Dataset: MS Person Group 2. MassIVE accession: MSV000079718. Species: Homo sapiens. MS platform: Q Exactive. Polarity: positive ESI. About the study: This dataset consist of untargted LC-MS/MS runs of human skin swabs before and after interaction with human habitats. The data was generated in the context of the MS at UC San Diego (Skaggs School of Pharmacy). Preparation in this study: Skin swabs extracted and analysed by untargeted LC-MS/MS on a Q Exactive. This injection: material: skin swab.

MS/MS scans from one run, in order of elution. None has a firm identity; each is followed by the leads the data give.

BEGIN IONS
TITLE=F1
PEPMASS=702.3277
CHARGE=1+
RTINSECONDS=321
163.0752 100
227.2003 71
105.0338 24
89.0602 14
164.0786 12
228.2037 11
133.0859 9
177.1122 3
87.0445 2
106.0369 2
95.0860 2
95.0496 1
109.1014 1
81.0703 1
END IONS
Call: [2M+NH4]+ of C20H22O5; best candidate, uncertain: Di(propylene glycol) dibenzoate, CC(COCC(C)OC(=O)c1ccccc1)OC(=O)c1ccccc1. Class: Benzene and substituted derivatives. This ion alone may not settle the call. Estimated probability 0.55.
Assigned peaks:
227.2003: C14H27O2+
163.0752: C10H11O2+
105.0338: C7H5O+

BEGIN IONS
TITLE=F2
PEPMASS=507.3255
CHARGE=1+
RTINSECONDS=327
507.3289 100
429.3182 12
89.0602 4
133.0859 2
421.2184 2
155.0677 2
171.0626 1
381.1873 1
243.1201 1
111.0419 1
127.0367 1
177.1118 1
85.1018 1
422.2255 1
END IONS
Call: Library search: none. No formula scored well. Small ions: 133.0859 C6H13O3+, 89.0602 C4H9O2+. Commonly read as 133.0859 (polyethylene glycol unit), 89.0602 (polyethylene glycol unit), though other structures fit.

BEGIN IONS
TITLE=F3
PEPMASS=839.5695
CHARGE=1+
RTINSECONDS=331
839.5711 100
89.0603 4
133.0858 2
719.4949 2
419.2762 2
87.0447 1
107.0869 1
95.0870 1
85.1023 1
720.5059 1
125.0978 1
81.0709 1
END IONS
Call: Likely formula C41H84O15 ([M+Na]+, ion C41H84NaO15+). Class: Organooxygen compounds. This ion alone may not settle the call. Estimated probability 0.78.
Assigned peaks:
839.5711: C41H84NaO15+ (precursor)
133.0858: C6H13O3+
89.0603: C4H9O2+
87.0447: C4H7O2+
81.0709: C6H9+

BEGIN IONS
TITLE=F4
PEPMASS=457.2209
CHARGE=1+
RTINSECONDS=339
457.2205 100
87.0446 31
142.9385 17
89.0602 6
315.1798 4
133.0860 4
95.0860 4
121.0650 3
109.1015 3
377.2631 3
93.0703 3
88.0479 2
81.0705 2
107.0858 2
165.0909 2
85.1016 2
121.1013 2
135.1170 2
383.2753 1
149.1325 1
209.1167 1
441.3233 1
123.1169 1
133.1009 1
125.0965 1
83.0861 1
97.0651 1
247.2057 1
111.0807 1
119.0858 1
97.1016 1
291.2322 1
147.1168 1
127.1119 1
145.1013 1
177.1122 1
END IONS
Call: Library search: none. No formula scored well. Small ions: 135.1170 C10H15+, 133.0860 C6H13O3+, 121.1013 C9H13+, 121.0650 C8H9O+, 109.1015 C8H13+, 107.0858 C8H11+, 95.0860 C7H11+, 93.0703 C7H9+, 89.0602 C4H9O2+, 87.0446 C4H7O2+, 85.1016 C6H13+, 81.0705 C6H9+. Commonly read as 89.0602 (polyethylene glycol unit), though other structures fit.

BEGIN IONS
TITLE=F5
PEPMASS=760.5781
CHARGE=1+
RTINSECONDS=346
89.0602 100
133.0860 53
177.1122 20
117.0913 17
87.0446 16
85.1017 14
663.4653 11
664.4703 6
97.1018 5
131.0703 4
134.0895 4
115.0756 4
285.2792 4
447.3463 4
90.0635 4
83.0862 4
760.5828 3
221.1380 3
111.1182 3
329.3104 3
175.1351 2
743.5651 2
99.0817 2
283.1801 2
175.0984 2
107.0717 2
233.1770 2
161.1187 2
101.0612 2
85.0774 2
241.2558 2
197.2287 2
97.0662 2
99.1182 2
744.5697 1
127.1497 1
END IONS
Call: [M+NH4]+ of C38H78O13; a weak lead is CCCCCCCCCCCCCCOCCOCCOCCOCCOCCOCCOCCOCCOCCOCCOCCOCCO or something close to it. Class: Organooxygen compounds. Estimated probability 0.52.
Assigned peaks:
760.5828: C38H82NO13+ (precursor)
285.2792: C18H37O2+
177.1122: C8H17O4+
133.0860: C6H13O3+
131.0703: C6H11O3+
117.0913: C6H13O2+
115.0756: C6H11O2+
97.1018: C7H13+
89.0602: C4H9O2+
87.0446: C4H7O2+
85.1017: C6H13+

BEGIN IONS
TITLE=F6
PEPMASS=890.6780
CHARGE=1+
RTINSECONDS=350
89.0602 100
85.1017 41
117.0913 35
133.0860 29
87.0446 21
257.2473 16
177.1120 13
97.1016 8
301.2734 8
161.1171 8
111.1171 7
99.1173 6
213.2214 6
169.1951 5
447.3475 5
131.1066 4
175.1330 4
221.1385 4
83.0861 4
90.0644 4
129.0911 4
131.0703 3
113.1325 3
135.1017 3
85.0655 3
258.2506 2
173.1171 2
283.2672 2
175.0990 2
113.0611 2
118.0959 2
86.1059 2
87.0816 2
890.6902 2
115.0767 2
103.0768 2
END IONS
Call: [M+NH4]+ of C45H92O15; a weak lead is CCCCCCCCCCCCCCCCCOCCOCCOCCOCCOCCOCCOCCOCCOCCOCCOCCOCCOCCOCCO or something close to it. Estimated probability 0.52.
Assigned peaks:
447.3475: C28H47O4+
301.2734: C18H37O3+
257.2473: C16H33O2+
221.1385: C10H21O5+
213.2214: C14H29O+
177.1120: C8H17O4+
175.1330: C9H19O3+
169.1951: C12H25+
161.1171: C8H17O3+
133.0860: C6H13O3+
131.1066: C7H15O2+
117.0913: C6H13O2+
111.1171: C8H15+
99.1173: C7H15+
97.1016: C7H13+
89.0602: C4H9O2+
87.0446: C4H7O2+
85.1017: C6H13+
83.0861: C6H11+

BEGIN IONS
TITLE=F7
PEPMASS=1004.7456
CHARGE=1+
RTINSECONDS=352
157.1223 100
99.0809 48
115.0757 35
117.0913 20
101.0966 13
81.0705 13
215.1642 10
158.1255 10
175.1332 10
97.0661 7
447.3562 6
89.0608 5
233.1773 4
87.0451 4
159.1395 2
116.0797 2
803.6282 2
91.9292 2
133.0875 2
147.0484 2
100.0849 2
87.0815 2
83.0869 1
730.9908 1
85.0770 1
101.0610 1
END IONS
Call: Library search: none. No formula scored well. Small ions: 157.1223 C9H17O2+, 117.0913 C6H13O2+, 115.0757 C6H11O2+, 101.0966 C6H13O+, 99.0809 C6H11O+, 81.0705 C6H9+.

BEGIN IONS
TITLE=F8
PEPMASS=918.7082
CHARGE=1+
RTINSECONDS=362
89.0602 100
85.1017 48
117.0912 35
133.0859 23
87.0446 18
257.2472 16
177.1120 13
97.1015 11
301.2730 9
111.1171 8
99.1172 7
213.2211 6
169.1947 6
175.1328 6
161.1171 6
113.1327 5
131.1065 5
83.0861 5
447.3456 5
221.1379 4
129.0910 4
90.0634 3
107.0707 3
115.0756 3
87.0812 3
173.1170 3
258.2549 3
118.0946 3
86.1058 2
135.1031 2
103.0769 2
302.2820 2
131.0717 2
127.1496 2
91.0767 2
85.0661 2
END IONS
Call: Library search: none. No formula scored well. Small ions: 169.1947 C12H25+, 133.0859 C6H13O3+, 117.0912 C6H13O2+, 113.1327 C8H17+, 111.1171 C8H15+, 99.1172 C7H15+, 97.1015 C7H13+, 89.0602 C4H9O2+, 87.0446 C4H7O2+, 85.1017 C6H13+. Commonly read as 133.0859 (polyethylene glycol unit), 89.0602 (polyethylene glycol unit), though other structures fit.
